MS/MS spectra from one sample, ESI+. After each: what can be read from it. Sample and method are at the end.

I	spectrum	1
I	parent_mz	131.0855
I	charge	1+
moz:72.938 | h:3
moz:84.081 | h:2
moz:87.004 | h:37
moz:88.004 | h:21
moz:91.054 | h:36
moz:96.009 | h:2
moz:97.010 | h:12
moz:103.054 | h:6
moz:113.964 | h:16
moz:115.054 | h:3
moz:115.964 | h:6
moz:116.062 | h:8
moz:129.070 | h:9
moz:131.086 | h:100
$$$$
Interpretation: Ion formula probably C10H11+. tR 5.3 min.

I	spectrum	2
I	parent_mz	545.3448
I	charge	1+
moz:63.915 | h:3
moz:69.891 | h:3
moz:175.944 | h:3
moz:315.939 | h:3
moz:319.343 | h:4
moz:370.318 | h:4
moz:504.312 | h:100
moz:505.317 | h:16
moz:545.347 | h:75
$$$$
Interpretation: Ion formula probably C30H50NaO7+. This scan alone may not settle the call. Much of the strong signal is not assigned to this ion. tR 4.8 min.

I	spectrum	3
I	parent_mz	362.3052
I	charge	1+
moz:58.066 | h:20 | ann:C3H8N+
moz:91.054 | h:50 | ann:C7H7+
moz:92.058 | h:2
moz:270.243 | h:23 | ann:C16H32NO2+ (loss of C7H8)
moz:271.246 | h:2
moz:362.306 | h:100 | ann:precursor
$$$$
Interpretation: Likely C[N+](C)(CCCCCCCCCCCCCC(=O)O)Cc1ccccc1 or a close isomer (C23H40NO2, [M]+). Class: Benzene and substituted derivatives. tR 5.0 min.
Candidates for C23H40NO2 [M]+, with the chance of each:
C[N+](C)(CCCCCCCCCCCCCC(=O)O)Cc1ccccc1 (77%)
none of these (23%)

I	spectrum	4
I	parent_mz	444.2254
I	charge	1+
moz:72.081 | h:3
moz:75.026 | h:4
moz:95.085 | h:4 | ann:C7H11+
moz:119.085 | h:3
moz:130.065 | h:15 | ann:C9H8N+
moz:148.074 | h:30 | ann:C7H11NNaO+
moz:149.096 | h:3 | ann:C10H13O+
moz:159.117 | h:3
moz:183.118 | h:2
moz:202.084 | h:79 | ann:C10H13NNaO2+
moz:315.167 | h:39 | ann:C16H24N2NaO3+ (loss of C9H7N)
moz:319.141 | h:3 | ann:C18H20N2NaO2+ (loss of C7H11NO)
moz:327.168 | h:17 | ann:C17H24N2NaO3+ (loss of C8H7N)
moz:444.227 | h:100 | ann:precursor
$$$$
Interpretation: Ion formula probably C25H31N3NaO3+. Class: Indoles and derivatives. tR 4.9 min.

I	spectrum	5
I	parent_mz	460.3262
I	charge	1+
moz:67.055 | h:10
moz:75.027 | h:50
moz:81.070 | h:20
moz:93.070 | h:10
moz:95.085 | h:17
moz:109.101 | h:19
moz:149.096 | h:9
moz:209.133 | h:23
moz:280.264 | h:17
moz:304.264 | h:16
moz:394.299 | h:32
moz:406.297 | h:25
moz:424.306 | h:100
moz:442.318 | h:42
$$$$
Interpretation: Losses from the precursor: 2 H2O to 424.306, C6H12O6 to 280.264. Low-mass fragments fit 149.096 C10H13O+, 109.101 C8H13+, 95.085 C7H11+, 93.070 C7H9+, 81.070 C6H9+, 67.055 C5H7+. tR 5.3 min.

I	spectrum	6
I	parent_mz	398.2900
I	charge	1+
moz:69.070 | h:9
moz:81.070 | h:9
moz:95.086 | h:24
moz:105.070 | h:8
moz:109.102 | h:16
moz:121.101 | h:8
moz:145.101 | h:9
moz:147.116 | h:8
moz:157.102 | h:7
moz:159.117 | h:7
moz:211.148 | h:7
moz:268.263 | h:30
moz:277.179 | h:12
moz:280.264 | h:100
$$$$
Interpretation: Ranked ion formulas (unconfirmed): C22H40NO5+ 0.78. Assuming C22H40NO5+: main product ions: 280.264 C18H34NO+, 268.263 C17H34NO+, 211.148 C16H19+, 159.117 C12H15+, 157.102 C12H13+, 147.116 C11H15+, 145.101 C11H13+, 121.101 C9H13+, 109.102 C8H13+, 105.070 C8H9+, 95.086 C7H11+, 81.070 C6H9+, 69.070 C5H9+. tR 4.9 min.

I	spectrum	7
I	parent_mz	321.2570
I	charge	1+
moz:81.070 | h:6 | ann:C6H9+
moz:95.086 | h:5 | ann:C7H11+
moz:105.070 | h:6 | ann:C8H9+
moz:131.086 | h:4 | ann:C10H11+ (loss of C14H22)
moz:145.101 | h:6 | ann:C11H13+ (loss of C13H20)
moz:149.133 | h:4 | ann:C11H17+ (loss of C13H16)
moz:159.117 | h:11 | ann:C12H15+ (loss of C12H18)
moz:173.133 | h:7 | ann:C13H17+ (loss of C11H16)
moz:211.148 | h:9 | ann:C16H19+ (loss of C8H14)
moz:225.164 | h:5 | ann:C17H21+ (loss of C7H12)
moz:251.180 | h:4 | ann:C19H23+ (loss of C5H10)
moz:265.195 | h:8 | ann:C20H25+ (loss of C4H8)
moz:279.210 | h:5 | ann:C21H27+ (loss of C3H6)
moz:321.258 | h:100 | ann:precursor
$$$$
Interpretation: Ion formula probably C24H33+. This scan alone may not settle the call. tR 5.1 min.
Candidates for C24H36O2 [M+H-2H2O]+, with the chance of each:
CC12CCC(O)CC1=CC(O)C1C2CCC2(C)C(C3=CCCC3)CCC12 (26%)
CC#CC(C)(O)C1CCC2C3CC=C4CC(O)CCC4(C)C3CCC21C (5%)
CC12CCC(C3=CCCC3)CC1=CC(O)C1C2CCC2(C)C(O)CCC12 (5%)
C=CCC1(O)CC2C3CC=C4CC(O)CCC4(C)C3CCC2(C)C1=CC (3%)
none of these (61%)

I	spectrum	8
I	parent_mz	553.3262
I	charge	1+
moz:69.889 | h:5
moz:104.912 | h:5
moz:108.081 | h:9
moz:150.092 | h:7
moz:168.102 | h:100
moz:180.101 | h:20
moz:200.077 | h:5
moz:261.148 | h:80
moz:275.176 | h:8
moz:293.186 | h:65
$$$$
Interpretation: Low-mass fragments fit 150.092 C9H12NO+, 108.081 C7H10N+. tR 5.2 min.

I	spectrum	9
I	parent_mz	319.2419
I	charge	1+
moz:81.070 | h:7 | ann:C6H9+
moz:95.086 | h:8 | ann:C7H11+
moz:107.086 | h:8 | ann:C8H11+
moz:121.101 | h:8 | ann:C9H13+ (loss of C15H18)
moz:135.081 | h:10
moz:157.101 | h:7 | ann:C12H13+ (loss of C12H18)
moz:159.117 | h:14 | ann:C12H15+ (loss of C12H16)
moz:185.133 | h:7 | ann:C14H17+ (loss of C10H14)
moz:209.133 | h:14 | ann:C16H17+ (loss of C8H14)
moz:211.149 | h:9 | ann:C16H19+ (loss of C8H12)
moz:223.148 | h:17 | ann:C17H19+ (loss of C7H12)
moz:237.164 | h:8 | ann:C18H21+ (loss of C6H10)
moz:263.179 | h:11 | ann:C20H23+ (loss of C4H8)
moz:319.242 | h:100 | ann:precursor
$$$$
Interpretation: Ion formula probably C24H31+. tR 5.2 min.

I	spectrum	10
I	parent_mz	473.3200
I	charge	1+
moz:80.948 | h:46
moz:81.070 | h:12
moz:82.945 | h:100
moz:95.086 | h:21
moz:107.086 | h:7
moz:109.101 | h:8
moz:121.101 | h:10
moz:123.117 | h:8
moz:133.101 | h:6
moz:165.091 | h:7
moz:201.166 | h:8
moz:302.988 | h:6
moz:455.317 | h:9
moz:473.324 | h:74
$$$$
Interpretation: Low-mass fragments fit 133.101 C10H13+, 123.117 C9H15+, 121.101 C9H13+, 109.101 C8H13+, 107.086 C8H11+, 95.086 C7H11+, 81.070 C6H9+. tR 5.3 min.

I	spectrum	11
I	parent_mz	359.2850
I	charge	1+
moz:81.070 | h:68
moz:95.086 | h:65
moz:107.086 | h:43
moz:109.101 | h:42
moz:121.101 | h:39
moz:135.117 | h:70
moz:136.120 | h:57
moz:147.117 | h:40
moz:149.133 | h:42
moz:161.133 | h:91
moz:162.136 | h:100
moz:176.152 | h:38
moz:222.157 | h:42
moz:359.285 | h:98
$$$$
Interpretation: Low-mass fragments fit 149.133 C11H17+, 147.117 C11H15+, 135.117 C10H15+, 121.101 C9H13+, 109.101 C8H13+, 107.086 C8H11+, 95.086 C7H11+, 81.070 C6H9+. tR 5.1 min.

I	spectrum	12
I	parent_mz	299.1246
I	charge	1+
moz:93.070 | h:5 | ann:C7H9+
moz:95.086 | h:6 | ann:C7H11+
moz:107.086 | h:5 | ann:C8H11+ (loss of C8H9NaO4)
moz:109.101 | h:6 | ann:C8H13+ (loss of C8H7NaO4)
moz:121.101 | h:6 | ann:C9H13+ (loss of C7H7NaO4)
moz:131.086 | h:6 | ann:C10H11+ (loss of C6H9NaO4)
moz:133.101 | h:7 | ann:C10H13+ (loss of C6H7NaO4)
moz:143.086 | h:5 | ann:C11H11+ (loss of C5H9NaO4)
moz:145.101 | h:21 | ann:C11H13+ (loss of C5H7NaO4)
moz:179.034 | h:23 | ann:C9H7O4+ (loss of C7H13Na)
moz:197.131 | h:6
moz:211.148 | h:8
moz:253.195 | h:28
moz:299.125 | h:100 | ann:precursor
$$$$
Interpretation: Ion formula probably C16H20NaO4+. Another ion of the same compound would help confirm this. tR 5.1 min.

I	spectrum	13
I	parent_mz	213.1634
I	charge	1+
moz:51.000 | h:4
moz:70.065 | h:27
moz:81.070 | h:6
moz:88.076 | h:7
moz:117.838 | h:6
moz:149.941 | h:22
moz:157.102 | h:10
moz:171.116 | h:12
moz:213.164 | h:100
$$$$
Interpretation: Losses from the precursor: C3H6 to 171.116, C4H8 to 157.102. Low-mass fragments fit 171.116 C13H15+, 157.102 C12H13+, 81.070 C6H9+. tR 5.3 min.

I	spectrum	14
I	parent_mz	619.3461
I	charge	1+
moz:148.073 | h:20 | ann:C7H11NNaO+
moz:184.073 | h:2
moz:202.084 | h:88 | ann:C10H13NNaO2+
moz:203.088 | h:4
moz:315.168 | h:100
moz:316.171 | h:8
moz:327.168 | h:21
moz:619.349 | h:3 | ann:precursor
$$$$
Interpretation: [M+Na]+ of C33H48N4O6, probably Stercobilinogen, CCC1C(=O)NC(Cc2[nH]c(Cc3[nH]c(CC4NC(=O)C(C)C4CC)c(C)c3CCC(=O)O)c(CCC(=O)O)c2C)C1C. tR 5.1 min.
Candidates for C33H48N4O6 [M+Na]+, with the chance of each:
Stercobilinogen, CCC1C(=O)NC(Cc2[nH]c(Cc3[nH]c(CC4NC(=O)C(C)C4CC)c(C)c3CCC(=O)O)c(CCC(=O)O)c2C)C1C (77%)
none of these (23%)

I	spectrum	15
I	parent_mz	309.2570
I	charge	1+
moz:81.070 | h:5 | ann:C6H9+
moz:95.086 | h:7 | ann:C7H11+
moz:107.086 | h:10 | ann:C8H11+
moz:109.101 | h:6 | ann:C8H13+
moz:145.101 | h:17 | ann:C11H13+ (loss of C12H20)
moz:147.117 | h:9 | ann:C11H15+ (loss of C12H18)
moz:149.133 | h:10 | ann:C11H17+ (loss of C12H16)
moz:159.117 | h:5 | ann:C12H15+ (loss of C11H18)
moz:161.133 | h:10 | ann:C12H17+ (loss of C11H16)
moz:199.148 | h:12 | ann:C15H19+ (loss of C8H14)
moz:201.164 | h:8 | ann:C15H21+ (loss of C8H12)
moz:213.164 | h:12 | ann:C16H21+ (loss of C7H12)
moz:215.179 | h:7 | ann:C16H23+ (loss of C7H10)
moz:309.257 | h:100 | ann:precursor
$$$$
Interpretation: Ion formula probably C23H33+. This scan alone may not settle the call. tR 5.2 min.

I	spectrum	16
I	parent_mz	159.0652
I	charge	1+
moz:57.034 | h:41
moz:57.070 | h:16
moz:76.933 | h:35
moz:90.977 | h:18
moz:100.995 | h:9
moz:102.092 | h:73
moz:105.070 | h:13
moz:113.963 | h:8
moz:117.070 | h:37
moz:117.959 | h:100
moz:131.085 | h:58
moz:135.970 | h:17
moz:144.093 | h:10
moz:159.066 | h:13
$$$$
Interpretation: Ion formula probably C7H11O4+. The call may need more than this one scan. tR 4.9 min.

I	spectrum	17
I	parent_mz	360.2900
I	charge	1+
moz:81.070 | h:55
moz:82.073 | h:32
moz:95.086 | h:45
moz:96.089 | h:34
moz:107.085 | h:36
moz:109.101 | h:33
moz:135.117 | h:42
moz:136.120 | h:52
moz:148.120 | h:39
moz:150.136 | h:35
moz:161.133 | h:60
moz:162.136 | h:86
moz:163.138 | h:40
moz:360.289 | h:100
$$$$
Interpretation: Low-mass fragments fit 161.133 C12H17+, 135.117 C10H15+, 109.101 C8H13+, 107.085 C8H11+, 95.086 C7H11+, 81.070 C6H9+. tR 5.1 min.

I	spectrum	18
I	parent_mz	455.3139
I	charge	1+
moz:81.070 | h:21 | ann:C6H9+
moz:93.070 | h:9 | ann:C7H9+
moz:95.086 | h:18 | ann:C7H11+
moz:107.086 | h:8 | ann:C8H11+
moz:109.101 | h:21 | ann:C8H13+
moz:121.101 | h:9 | ann:C9H13+
moz:135.117 | h:8 | ann:C10H15+
moz:145.101 | h:8 | ann:C11H13+
moz:147.117 | h:8 | ann:C11H15+
moz:161.133 | h:8 | ann:C12H17+
moz:413.270 | h:65 | ann:C26H37O4+ (loss of C3H6)
moz:414.273 | h:33
moz:415.283 | h:100 | ann:C26H39O4+ (loss of C3H4)
moz:455.314 | h:59 | ann:precursor
$$$$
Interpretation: Ion formula probably C29H43O4+. This scan alone may not settle the call. tR 5.1 min.

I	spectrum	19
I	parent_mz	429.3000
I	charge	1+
moz:75.027 | h:100
moz:81.070 | h:74 | ann:C6H9+
moz:95.086 | h:47 | ann:C7H11+
moz:107.086 | h:40 | ann:C8H11+
moz:109.101 | h:34 | ann:C8H13+
moz:133.101 | h:97 | ann:C10H13+
moz:135.117 | h:42 | ann:C10H15+
moz:145.102 | h:78 | ann:C11H13+
moz:147.117 | h:34 | ann:C11H15+
moz:159.117 | h:81 | ann:C12H15+
moz:161.132 | h:51 | ann:C12H17+
moz:199.149 | h:37 | ann:C15H19+
moz:281.226 | h:84 | ann:C21H29+ (loss of C6H12O4)
moz:411.289 | h:50 | ann:C27H39O3+ (loss of H2O)
$$$$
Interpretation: Ion formula C27H41O4+; adduct and structure open. Class: Steroids and steroid derivatives. tR 4.9 min.

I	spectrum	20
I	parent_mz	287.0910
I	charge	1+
moz:58.981 | h:4
moz:81.070 | h:5 | ann:C6H9+
moz:95.085 | h:5
moz:107.086 | h:8 | ann:C8H11+ (loss of C8H4O5)
moz:109.101 | h:5
moz:147.044 | h:49 | ann:C9H7O2+ (loss of C7H8O3)
moz:161.081 | h:4
moz:167.034 | h:85 | ann:C8H7O4+ (loss of C8H8O)
moz:182.790 | h:5
moz:199.147 | h:6
moz:205.087 | h:4 | ann:C12H13O3+ (loss of C4H2O2)
moz:241.196 | h:9
moz:269.226 | h:6
moz:287.092 | h:100 | ann:precursor
$$$$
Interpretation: [M+H]+ of C16H14O5; best candidate, uncertain: Sakuranetin, COc1cc(O)c2c(c1)OC(c1ccc(O)cc1)CC2=O. Class: Flavonoids. tR 5.0 min.
Candidates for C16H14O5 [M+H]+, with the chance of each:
Sakuranetin, COc1cc(O)c2c(c1)OC(c1ccc(O)cc1)CC2=O (70%)
none of these (30%)

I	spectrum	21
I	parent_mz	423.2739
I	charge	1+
moz:81.070 | h:13 | ann:C6H9+
moz:93.070 | h:21 | ann:C7H9+
moz:95.086 | h:27 | ann:C7H11+
moz:107.086 | h:15 | ann:C8H11+
moz:130.065 | h:59
moz:131.069 | h:13
moz:145.101 | h:16 | ann:C11H13+
moz:147.117 | h:13 | ann:C11H15+
moz:159.117 | h:12 | ann:C12H15+
moz:168.102 | h:22
moz:180.102 | h:12
moz:341.248 | h:30 | ann:C23H33O2+ (loss of CH6O4)
moz:351.232 | h:17 | ann:C24H31O2+ (loss of H8O4)
moz:405.264 | h:100 | ann:C24H37O5+ (loss of H2O)
$$$$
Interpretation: Ion C24H39O6+, likely [M+H]+ of C24H38O6; structure open. This scan alone may not settle the call. tR 4.9 min.

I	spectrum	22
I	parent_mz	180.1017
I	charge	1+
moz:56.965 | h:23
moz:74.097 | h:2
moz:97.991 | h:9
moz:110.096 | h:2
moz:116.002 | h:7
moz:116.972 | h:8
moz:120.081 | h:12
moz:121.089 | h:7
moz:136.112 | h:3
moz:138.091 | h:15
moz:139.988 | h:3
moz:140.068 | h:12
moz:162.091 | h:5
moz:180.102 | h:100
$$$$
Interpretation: Ion formula C10H14NO2+; adduct and structure open. tR 5.2 min.

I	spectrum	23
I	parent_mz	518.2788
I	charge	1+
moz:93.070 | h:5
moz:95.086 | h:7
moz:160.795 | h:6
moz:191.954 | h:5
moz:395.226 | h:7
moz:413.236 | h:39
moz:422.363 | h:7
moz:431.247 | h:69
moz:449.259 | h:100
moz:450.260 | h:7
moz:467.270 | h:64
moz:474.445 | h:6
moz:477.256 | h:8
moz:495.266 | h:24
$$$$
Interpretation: Low-mass fragments fit 95.086 C7H11+, 93.070 C7H9+. Ranked ion formulas (unconfirmed): C25H44NO8S+ 0.13. tR 5.0 min.

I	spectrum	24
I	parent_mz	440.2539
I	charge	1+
moz:95.086 | h:6 | ann:C7H11+
moz:107.086 | h:3
moz:122.097 | h:8 | ann:C8H12N+
moz:136.112 | h:34 | ann:C9H14N+
moz:148.076 | h:3
moz:149.097 | h:5 | ann:C10H13O+
moz:152.071 | h:11 | ann:C8H10NO2+
moz:194.081 | h:13 | ann:C10H12NO3+
moz:227.155 | h:6 | ann:C15H19N2+
moz:269.165 | h:12 | ann:C17H21N2O+ (loss of C8H13NO3)
moz:287.175 | h:61 | ann:C17H23N2O2+ (loss of C8H11NO2)
moz:288.179 | h:3
moz:315.170 | h:100 | ann:C18H23N2O3+ (loss of C7H11NO)
moz:316.173 | h:11
$$$$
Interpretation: Ion formula probably C25H34N3O4+. The call may need more than this one scan. tR 5.1 min.

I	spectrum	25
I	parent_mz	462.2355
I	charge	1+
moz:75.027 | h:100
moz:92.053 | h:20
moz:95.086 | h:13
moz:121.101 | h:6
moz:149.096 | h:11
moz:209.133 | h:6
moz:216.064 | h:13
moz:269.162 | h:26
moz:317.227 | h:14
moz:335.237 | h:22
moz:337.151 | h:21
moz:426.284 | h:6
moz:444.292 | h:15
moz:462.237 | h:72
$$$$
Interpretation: Low-mass fragments fit 149.096 C10H13O+, 121.101 C9H13+, 95.086 C7H11+. tR 5.1 min.

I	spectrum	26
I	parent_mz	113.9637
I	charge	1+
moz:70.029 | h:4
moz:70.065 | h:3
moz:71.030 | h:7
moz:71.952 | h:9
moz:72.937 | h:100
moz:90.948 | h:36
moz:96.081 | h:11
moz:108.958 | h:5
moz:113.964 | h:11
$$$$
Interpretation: Likely iron adduct ion: FeC2H4NO+. tR 4.9 min.

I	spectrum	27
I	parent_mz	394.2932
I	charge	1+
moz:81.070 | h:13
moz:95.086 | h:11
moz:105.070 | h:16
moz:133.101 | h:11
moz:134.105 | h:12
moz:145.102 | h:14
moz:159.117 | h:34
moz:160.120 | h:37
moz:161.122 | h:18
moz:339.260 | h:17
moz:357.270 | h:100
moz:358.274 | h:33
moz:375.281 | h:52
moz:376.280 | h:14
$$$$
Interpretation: Low-mass fragments fit 159.117 C12H15+, 145.102 C11H13+, 133.101 C10H13+, 105.070 C8H9+, 95.086 C7H11+, 81.070 C6H9+. tR 5.3 min.

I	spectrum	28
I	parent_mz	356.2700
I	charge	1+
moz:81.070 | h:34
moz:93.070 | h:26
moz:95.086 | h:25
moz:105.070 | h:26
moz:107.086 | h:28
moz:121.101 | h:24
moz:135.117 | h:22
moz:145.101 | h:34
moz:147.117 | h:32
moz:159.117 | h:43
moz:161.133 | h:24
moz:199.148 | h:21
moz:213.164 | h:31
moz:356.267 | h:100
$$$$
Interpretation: Low-mass fragments fit 161.133 C12H17+, 159.117 C12H15+, 147.117 C11H15+, 145.101 C11H13+, 135.117 C10H15+, 121.101 C9H13+, 107.086 C8H11+, 105.070 C8H9+, 95.086 C7H11+, 93.070 C7H9+, 81.070 C6H9+. Ranked ion formulas (unconfirmed): C22H34N3O+ 0.42. tR 4.9 min.

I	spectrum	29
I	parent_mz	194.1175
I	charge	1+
moz:58.066 | h:20 | ann:C3H8N+ (loss of C8H8O2)
moz:71.952 | h:13
moz:107.049 | h:3 | ann:C7H7O+ (loss of C4H9NO)
moz:111.969 | h:5
moz:112.978 | h:6
moz:130.989 | h:7
moz:133.101 | h:2
moz:135.044 | h:64 | ann:C8H7O2+ (loss of C3H9N)
moz:135.117 | h:3 | ann:C10H15+ (loss of CHNO2)
moz:136.048 | h:3
moz:147.117 | h:3
moz:194.118 | h:100 | ann:precursor
$$$$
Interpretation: Ion C11H16NO2+, likely [M]+ of C11H16NO2; structure open. tR 5.2 min.
Candidates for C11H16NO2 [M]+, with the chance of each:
(4-carboxyphenyl)methyl-trimethylazanium, C[N+](C)(C)Cc1ccc(C(=O)O)cc1 (48%)
(3-carboxyphenyl)methyl-trimethylazanium, C[N+](C)(C)Cc1cccc(C(=O)O)c1 (3%)
none of these (49%)

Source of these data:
Sample origin: Rattus norvegicus
MS platform: Q Exactive
Preparation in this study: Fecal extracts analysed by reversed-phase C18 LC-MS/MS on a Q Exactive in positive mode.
Material: feces
Setting: normal light-dark cycle
Treatment: prebiotic diet
Title: ONR Primary - Rat - fecal
Keywords: ONR, Stool, metabolomics, sleep, GNPS
Repository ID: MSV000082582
